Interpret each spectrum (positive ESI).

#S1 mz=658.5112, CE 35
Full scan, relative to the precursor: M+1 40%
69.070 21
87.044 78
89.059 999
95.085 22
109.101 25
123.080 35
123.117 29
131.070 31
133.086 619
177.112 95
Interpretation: Ion C33H72NO11+, likely [M+NH4]+ of C33H68O11; structure open. Likely class: Organooxygen compounds. RT 15.3 min.
Assigned peaks: m/z 87.044 C4H7O2+; m/z 89.059 C4H9O2+; m/z 133.086 C6H13O3+; m/z 177.112 C8H17O4+
Structure candidates for C33H68O11 [M+NH4]+, most likely first: C13-Alcohol-10-ethoxylate, CCCCCCCCCCCCCOCCOCCOCCOCCOCCOCCOCCOCCOCCOCCO, p=23%; CCCCCCCCCCCC(C)OCCOCCOCCOCCOCCOCCOCCOCCOCCOCCO, p=20%; CC(C)CCCCCCCCCCOCCOCCOCCOCCOCCOCCOCCOCCOCCOCCO, p=5%; other, p=52%

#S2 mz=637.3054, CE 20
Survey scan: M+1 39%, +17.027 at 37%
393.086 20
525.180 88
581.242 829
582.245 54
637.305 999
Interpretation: Candidate ion formulas, none certain: C29H49O15+, score 0.46. Mass differences fit C4H8 to 581.242. RT 15.3 min.

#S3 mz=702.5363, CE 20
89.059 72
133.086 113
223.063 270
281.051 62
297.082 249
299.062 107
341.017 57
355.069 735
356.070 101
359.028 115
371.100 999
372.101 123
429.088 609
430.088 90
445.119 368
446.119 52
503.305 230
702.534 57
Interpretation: Reads as siloxane background ion. The spectrum may be mixed. RT 15.3 min.

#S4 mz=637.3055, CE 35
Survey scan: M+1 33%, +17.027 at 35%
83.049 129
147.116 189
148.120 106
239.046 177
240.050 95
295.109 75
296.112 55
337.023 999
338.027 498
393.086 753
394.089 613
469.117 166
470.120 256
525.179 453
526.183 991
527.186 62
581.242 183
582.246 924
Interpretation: Tentative composition C33H51O8P2+. RT 15.3 min.

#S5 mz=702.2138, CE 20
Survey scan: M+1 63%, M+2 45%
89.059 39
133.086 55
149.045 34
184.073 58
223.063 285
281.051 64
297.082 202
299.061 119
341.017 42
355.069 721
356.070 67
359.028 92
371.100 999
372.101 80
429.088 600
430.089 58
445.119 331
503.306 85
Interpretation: Reads as siloxane background ion. RT 15.3 min.

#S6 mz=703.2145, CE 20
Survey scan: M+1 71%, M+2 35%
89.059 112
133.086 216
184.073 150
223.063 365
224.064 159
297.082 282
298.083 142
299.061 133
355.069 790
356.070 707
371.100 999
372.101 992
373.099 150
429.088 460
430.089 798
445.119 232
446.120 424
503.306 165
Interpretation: Small ions: 133.086 C6H13O3+, 89.059 C4H9O2+. Often a marker: 133.086 (polyethylene glycol unit); isomers are possible. RT 15.3 min.

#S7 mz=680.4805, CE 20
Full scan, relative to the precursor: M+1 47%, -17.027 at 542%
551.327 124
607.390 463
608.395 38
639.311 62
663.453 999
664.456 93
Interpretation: [M+NH4]+ of C42H63O4P, probably Tris(2,4-di-tert-butylphenyl)phosphate, CC(C)(C)c1ccc(OP(=O)(Oc2ccc(C(C)(C)C)cc2C(C)(C)C)Oc2ccc(C(C)(C)C)cc2C(C)(C)C)c(C(C)(C)C)c1. Likely class: Organic phosphoric acids and derivatives. This ion alone may not settle the call. RT 15.3 min.
Assigned peaks: m/z 551.327 C34H48O4P+; m/z 607.390 C38H56O4P+ (loss of C4H11N); m/z 663.453 C42H64O4P+ (loss of NH3)

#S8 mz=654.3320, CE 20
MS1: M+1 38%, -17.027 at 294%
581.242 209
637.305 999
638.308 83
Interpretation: Tentative composition C33H54NO8P2+. This spectrum alone may not be enough to confirm it. RT 15.3 min.
Assigned peaks: m/z 581.242 C29H43O8P2+ (loss of C4H11N); m/z 637.305 C33H51O8P2+ (loss of NH3)
Structure candidates for C33H50O8P2 [M+NH4]+, most likely first: CC(C)(C)c1ccc(OP2(=O)OCC3(CO2)COP(=O)(Oc2ccc(C(C)(C)C)cc2C(C)(C)C)OC3)c(C(C)(C)C)c1, p=30%; other, p=70%

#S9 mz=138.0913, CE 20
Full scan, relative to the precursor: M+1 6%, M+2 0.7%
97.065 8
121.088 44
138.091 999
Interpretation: The ion is C8H12NO+. A better scan would help confirm this. RT 15.3 min.
Assigned peaks: m/z 97.065 C6H9O+ (loss of C2H3N); m/z 121.088 C8H11N+•; m/z 138.091 precursor
Structure candidates, most likely first: 2,4,6-Trimethylpyridine 1-oxide, Cc1cc(C)[n+]([O-])c(C)c1 as [M+H]+, p=16%; 1-hydroxy-2,3,6-trimethylpyridin-1-ium, Cc1ccc(C)[n+](O)c1C as [M]+, p=5%; other, p=79%

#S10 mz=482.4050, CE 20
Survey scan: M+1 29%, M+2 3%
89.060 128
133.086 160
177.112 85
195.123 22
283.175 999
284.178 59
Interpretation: Ion C25H56NO7+, likely [M+NH4]+ of C25H52O7; structure open. RT 15.3 min.
Assigned peaks: m/z 283.175 C12H27O7+
Structure candidates for C25H52O7 [M+NH4]+, most likely first: CCCCCCCCCCCCCOCCOCCOCCOCCOCCOCCO, p=24%; CCCCCCCCCCCC(C)OCCOCCOCCOCCOCCOCCO (in silico), p=8%; other, p=68%

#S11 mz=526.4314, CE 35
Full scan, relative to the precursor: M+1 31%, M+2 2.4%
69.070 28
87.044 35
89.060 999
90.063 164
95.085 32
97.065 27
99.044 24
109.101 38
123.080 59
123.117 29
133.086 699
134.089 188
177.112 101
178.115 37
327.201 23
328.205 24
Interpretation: Ion C27H60NO8+, likely [M+NH4]+ of C27H56O8; structure open. Likely class: Organooxygen compounds. RT 15.3 min.
Assigned peaks: m/z 123.080 C8H11O+
Structure candidates for C27H56O8 [M+NH4]+, most likely first: CCCCCCCCCCCCCOCCOCCOCCOCCOCCOCCOCCO, p=18%; CCCCCCCCCCCC(C)OCCOCCOCCOCCOCCOCCOCCO (in silico), p=6%; other, p=76%

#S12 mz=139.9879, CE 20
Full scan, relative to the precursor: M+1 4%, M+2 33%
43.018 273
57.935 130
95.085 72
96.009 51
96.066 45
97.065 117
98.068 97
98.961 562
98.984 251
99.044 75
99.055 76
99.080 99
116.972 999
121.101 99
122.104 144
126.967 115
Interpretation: Reads as inorganic or metal-containing ion. RT 15.4 min.

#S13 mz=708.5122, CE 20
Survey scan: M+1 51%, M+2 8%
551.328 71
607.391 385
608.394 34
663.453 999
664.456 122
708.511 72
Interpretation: Candidate ion formulas, none certain: C44H71NO4P+, score 0.09. Mass differences fit C2H7N to 663.453. RT 15.4 min.

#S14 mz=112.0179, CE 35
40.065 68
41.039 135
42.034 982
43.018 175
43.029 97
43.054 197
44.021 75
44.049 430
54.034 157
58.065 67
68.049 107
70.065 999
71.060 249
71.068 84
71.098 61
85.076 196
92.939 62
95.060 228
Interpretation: Not annotated. RT 15.4 min.

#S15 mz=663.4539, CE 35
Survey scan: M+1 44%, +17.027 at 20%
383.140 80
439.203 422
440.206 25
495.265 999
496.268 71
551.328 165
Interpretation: [M+H]+ of C42H63O4P, probably Tris(2,4-di-tert-butylphenyl)phosphate, CC(C)(C)c1ccc(OP(=O)(Oc2ccc(C(C)(C)C)cc2C(C)(C)C)Oc2ccc(C(C)(C)C)cc2C(C)(C)C)c(C(C)(C)C)c1. Likely class: Organic phosphoric acids and derivatives. RT 15.4 min.
Assigned peaks: m/z 383.140 C22H24O4P+; m/z 439.203 C26H32O4P+; m/z 495.265 C30H40O4P+; m/z 551.328 C34H48O4P+
Structure candidates for C42H63O4P [M+H]+, most likely first: Tris(2,4-di-tert-butylphenyl)phosphate, CC(C)(C)c1ccc(OP(=O)(Oc2ccc(C(C)(C)C)cc2C(C)(C)C)Oc2ccc(C(C)(C)C)cc2C(C)(C)C)c(C(C)(C)C)c1, p=82%; other, p=18%

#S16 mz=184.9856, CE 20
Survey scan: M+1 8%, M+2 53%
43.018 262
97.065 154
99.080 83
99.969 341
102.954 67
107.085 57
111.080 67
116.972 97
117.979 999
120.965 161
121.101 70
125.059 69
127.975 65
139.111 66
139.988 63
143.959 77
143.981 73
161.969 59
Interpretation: Reads as inorganic or metal-containing ion. A better scan would help confirm this. RT 15.5 min.

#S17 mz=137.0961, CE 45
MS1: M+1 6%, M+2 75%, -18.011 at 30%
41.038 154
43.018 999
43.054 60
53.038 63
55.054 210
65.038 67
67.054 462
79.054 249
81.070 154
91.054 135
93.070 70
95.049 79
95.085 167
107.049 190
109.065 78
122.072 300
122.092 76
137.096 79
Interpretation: Ion C9H13O+, likely [M+H]+ of C9H12O; structure open. RT 15.5 min.
Assigned peaks: m/z 41.038 C3H5+ (loss of C6H8O); m/z 43.018 C2H3O+ (loss of C7H10); m/z 43.054 C3H7+ (loss of C6H6O); m/z 53.038 C4H5+ (loss of C5H8O); m/z 55.054 C4H7+ (loss of C5H6O); m/z 65.038 C5H5+ (loss of C4H8O); m/z 67.054 C5H7+ (loss of C4H6O); m/z 79.054 C6H7+ (loss of C3H6O); m/z 81.070 C6H9+ (loss of C3H4O); m/z 91.054 C7H7+ (loss of C2H6O); m/z 93.070 C7H9+ (loss of C2H4O); m/z 95.049 C6H7O+ (loss of C3H6); m/z 95.085 C7H11+ (loss of C2H2O); m/z 107.049 C7H7O+ (loss of C2H6); m/z 109.065 C7H9O+ (loss of C2H4); m/z 122.072 C8H10O+•; m/z 137.096 precursor

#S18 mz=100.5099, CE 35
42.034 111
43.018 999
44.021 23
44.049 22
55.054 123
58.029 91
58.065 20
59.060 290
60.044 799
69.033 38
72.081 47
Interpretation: Unassigned. RT 15.5 min.

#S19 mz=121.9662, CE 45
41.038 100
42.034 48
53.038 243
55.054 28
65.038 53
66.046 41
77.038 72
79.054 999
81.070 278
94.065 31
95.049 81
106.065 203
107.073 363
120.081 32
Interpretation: Not annotated. The spectrum may be mixed. RT 15.6 min.

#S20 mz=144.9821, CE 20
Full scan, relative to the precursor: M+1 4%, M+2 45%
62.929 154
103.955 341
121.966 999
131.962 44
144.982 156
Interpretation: Reads as inorganic or metal-containing ion. RT 15.6 min.

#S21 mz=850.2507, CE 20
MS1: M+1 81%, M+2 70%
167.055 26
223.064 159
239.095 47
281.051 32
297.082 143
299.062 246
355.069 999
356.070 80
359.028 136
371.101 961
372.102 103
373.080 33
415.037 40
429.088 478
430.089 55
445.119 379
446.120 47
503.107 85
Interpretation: Reads as siloxane background ion. RT 15.6 min.

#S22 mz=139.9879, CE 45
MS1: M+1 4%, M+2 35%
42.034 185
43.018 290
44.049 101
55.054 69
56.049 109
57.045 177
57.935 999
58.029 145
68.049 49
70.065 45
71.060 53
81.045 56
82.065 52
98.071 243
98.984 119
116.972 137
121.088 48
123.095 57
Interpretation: Reads as inorganic or metal-containing ion. A better scan would help confirm this. RT 15.6 min.

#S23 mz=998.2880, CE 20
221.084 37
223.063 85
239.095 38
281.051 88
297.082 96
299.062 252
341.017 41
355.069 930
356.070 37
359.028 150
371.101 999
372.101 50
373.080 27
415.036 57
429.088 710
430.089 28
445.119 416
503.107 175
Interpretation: Reads as siloxane background ion. RT 15.6 min.

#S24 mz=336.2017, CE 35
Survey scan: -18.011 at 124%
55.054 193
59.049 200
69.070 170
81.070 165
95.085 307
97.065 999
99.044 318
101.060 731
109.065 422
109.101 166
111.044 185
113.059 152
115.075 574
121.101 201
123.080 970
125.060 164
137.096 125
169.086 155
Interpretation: Ion C15H30NO7+, likely [M+NH4]+ of C15H26O7; structure open. RT 15.6 min.
Assigned peaks: m/z 55.054 C4H7+; m/z 59.049 C3H7O+; m/z 69.070 C5H9+; m/z 81.070 C6H9+; m/z 95.085 C7H11+; m/z 97.065 C6H9O+; m/z 99.044 C5H7O2+; m/z 101.060 C5H9O2+; m/z 109.065 C7H9O+; m/z 109.101 C8H13+; m/z 111.044 C6H7O2+; m/z 113.059 C6H9O2+; m/z 115.075 C6H11O2+; m/z 121.101 C9H13+; m/z 123.080 C8H11O+; m/z 125.060 C7H9O2+; m/z 137.096 C9H13O+; m/z 169.086 C9H13O3+

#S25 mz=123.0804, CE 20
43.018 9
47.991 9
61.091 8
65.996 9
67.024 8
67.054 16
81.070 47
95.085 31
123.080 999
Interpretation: Ion C8H11O+, likely [M+H]+ of C8H10O; structure open. The spectrum may be mixed. RT 15.7 min.
Assigned peaks: m/z 43.018 C2H3O+ (loss of C6H8); m/z 67.054 C5H7+ (loss of C3H4O); m/z 81.070 C6H9+ (loss of C2H2O); m/z 95.085 C7H11+ (loss of CO); m/z 123.080 precursor
Structure candidates for C8H10O [M+H]+, most likely first: 2-Methylbenzyl alcohol, Cc1ccccc1CO, p=5%; 3-methylbenzyl alcohol, Cc1cccc(CO)c1, p=4%; 2-Phenylethanol, OCCc1ccccc1, p=4%; 1-Phenylethanol, CC(O)c1ccccc1, p=3%; other, p=84%

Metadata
Source: Homo sapiens
MS platform: Thermo Orbitrap Fusion Lumos Tribrid
Method: reversed-phase positive mode
Material: CAR-T cells
Treatment: untreated control
Health: leukemia, short-term responder to CD19 CAR T therapy
Title: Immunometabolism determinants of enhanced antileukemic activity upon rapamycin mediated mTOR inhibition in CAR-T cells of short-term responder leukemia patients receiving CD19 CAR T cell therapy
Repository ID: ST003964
